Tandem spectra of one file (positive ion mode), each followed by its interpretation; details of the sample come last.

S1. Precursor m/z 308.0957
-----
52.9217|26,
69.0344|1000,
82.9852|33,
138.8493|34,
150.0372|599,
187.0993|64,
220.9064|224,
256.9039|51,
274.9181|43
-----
Unknown. RT = 41.0 min

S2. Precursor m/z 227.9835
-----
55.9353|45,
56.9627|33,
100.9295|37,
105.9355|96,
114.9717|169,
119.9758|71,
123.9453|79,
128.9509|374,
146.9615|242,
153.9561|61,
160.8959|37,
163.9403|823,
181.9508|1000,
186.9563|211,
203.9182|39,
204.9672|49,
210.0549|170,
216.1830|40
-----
Likely inorganic or metal-containing ion. RT = 41.1 min

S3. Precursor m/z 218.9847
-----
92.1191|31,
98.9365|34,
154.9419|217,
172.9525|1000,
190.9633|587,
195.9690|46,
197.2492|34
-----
Likely inorganic or metal-containing ion. RT = 41.0 min

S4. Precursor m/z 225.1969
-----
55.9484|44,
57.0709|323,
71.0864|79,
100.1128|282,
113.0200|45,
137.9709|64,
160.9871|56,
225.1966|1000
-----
By mass alone: 100.1128 C6H14N+, 71.0864 C5H11+, 57.0709 C4H9+. RT = 41.1 min

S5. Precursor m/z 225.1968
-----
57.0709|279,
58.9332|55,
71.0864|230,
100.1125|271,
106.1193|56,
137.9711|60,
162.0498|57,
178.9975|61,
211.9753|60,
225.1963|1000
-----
By mass alone: 100.1125 C6H14N+, 71.0864 C5H11+, 57.0709 C4H9+. RT = 41.1 min

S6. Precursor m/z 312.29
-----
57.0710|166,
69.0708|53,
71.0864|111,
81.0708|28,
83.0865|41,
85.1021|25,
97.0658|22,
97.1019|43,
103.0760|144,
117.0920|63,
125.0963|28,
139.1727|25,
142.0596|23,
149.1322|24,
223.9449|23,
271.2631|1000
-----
By mass alone: 71.0864 C5H11+, 69.0708 C5H9+, 57.0710 C4H9+. RT = 41.0 min

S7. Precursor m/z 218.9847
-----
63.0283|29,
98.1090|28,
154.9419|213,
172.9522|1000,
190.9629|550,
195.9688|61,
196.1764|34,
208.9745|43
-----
Likely inorganic or metal-containing ion. RT = 41.0 min

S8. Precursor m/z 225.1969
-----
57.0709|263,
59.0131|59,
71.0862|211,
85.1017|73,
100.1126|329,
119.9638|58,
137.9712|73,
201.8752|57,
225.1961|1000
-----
By mass alone: 100.1126 C6H14N+, 85.1017 C6H13+, 71.0862 C5H11+, 57.0709 C4H9+. RT = 41.1 min

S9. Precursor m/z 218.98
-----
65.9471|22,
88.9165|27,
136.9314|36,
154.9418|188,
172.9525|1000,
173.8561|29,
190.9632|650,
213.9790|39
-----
Likely inorganic or metal-containing ion. RT = 41.1 min

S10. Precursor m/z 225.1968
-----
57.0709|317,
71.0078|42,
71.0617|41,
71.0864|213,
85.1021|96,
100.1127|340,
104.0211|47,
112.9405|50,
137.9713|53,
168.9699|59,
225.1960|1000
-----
By mass alone: 100.1127 C6H14N+, 85.1021 C6H13+, 71.0864 C5H11+, 71.0617 C3H7N2+, 57.0709 C4H9+. RT = 41.1 min

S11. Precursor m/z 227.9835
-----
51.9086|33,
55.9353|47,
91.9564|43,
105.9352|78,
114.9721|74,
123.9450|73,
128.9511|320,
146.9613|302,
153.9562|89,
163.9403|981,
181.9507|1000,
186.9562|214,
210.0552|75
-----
Likely inorganic or metal-containing ion. RT = 41.1 min

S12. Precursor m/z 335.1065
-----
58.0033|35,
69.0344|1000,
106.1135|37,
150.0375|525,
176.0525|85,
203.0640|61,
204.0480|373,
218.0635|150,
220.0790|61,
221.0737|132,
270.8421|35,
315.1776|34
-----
Unknown. RT = 41.0 min

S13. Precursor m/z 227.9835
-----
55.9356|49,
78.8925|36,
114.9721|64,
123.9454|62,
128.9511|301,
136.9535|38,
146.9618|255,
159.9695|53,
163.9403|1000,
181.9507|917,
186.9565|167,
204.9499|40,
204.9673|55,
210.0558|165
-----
Likely inorganic or metal-containing ion. RT = 41.1 min

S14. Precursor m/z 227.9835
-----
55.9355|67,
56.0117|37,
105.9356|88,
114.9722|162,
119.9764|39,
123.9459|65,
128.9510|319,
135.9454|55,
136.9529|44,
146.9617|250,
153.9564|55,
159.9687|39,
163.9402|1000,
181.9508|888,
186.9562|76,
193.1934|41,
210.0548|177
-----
Likely inorganic or metal-containing ion. RT = 41.1 min

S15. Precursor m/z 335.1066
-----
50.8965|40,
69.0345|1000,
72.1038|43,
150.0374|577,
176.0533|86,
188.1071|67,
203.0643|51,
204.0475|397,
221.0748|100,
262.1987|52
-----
Not annotated. RT = 41.0 min

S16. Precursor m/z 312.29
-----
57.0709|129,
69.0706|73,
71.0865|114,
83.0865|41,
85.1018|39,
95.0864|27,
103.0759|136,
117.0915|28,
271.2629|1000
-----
By mass alone: 71.0865 C5H11+, 69.0706 C5H9+, 57.0709 C4H9+. RT = 41.0 min

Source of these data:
Sample origin: Streptomyces coelicolor
Acquired on: Diones UltiMate 3000
Preparation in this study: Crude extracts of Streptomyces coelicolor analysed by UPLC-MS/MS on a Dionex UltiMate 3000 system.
Title: Streptomyces data August 2019
Keywords: Streptomyces
Repository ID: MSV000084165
